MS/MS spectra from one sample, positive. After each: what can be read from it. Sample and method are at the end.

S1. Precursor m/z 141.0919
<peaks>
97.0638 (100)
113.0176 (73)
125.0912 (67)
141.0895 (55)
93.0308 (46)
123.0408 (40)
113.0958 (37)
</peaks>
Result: Tentative composition C8H13O2+. This scan alone may not settle the call. It comes off at 1.9 min.

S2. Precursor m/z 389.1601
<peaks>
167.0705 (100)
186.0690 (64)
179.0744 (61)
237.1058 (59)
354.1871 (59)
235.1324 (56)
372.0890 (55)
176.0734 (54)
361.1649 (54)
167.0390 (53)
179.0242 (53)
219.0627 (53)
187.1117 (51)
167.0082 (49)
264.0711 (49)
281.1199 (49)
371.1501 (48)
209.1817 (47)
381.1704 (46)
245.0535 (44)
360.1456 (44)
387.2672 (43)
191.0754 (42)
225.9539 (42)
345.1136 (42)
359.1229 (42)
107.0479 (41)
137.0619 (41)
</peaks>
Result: Tentative composition C21H25O7+. This spectrum alone may not be enough to confirm it. Some main peaks are unassigned, so the spectrum may be mixed. It comes off at 3.5 min.

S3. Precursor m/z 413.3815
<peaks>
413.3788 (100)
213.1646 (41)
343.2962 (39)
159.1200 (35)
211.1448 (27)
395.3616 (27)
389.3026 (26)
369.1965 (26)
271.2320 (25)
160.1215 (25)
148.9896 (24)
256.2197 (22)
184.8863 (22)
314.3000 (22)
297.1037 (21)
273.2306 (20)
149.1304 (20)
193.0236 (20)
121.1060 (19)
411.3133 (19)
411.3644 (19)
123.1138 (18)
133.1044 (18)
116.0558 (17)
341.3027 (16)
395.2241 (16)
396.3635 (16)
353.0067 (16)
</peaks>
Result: Ion formula C29H49O+; adduct and structure open. This scan alone may not settle the call. Some main peaks are unassigned, so the spectrum may be mixed. It comes off at 8.2 min.

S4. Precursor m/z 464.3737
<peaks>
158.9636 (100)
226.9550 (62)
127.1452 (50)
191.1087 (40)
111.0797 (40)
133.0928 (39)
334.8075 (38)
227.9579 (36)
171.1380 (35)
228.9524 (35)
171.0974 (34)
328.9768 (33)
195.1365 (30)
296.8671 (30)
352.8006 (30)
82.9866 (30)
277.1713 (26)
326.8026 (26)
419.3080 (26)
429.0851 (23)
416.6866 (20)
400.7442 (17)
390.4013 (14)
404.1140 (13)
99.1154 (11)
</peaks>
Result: Tentative composition C28H50NO4+. Some main peaks are unassigned, so the spectrum may be mixed. It comes off at 9.2 min.

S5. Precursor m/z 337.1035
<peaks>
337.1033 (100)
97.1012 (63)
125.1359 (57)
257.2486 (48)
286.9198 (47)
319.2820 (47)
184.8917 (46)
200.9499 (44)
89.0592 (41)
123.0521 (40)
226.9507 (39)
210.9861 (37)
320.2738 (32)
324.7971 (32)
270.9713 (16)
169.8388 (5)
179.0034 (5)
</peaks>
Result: Low-mass fragments fit 97.1012 C7H13+, 89.0592 C4H9O2+. Often a marker: 89.0592 (polyethylene glycol unit); isomers are possible. No formula scored well. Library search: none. It comes off at 9.7 min.

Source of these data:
Organism: Homo sapiens
Acquired on: maXis
Time: week 9
Treatment: personal products resumed
Clinical group: healthy
Method: C18 positive ESI, maXis Q-TOF
Material: skin swab, Foot
Study: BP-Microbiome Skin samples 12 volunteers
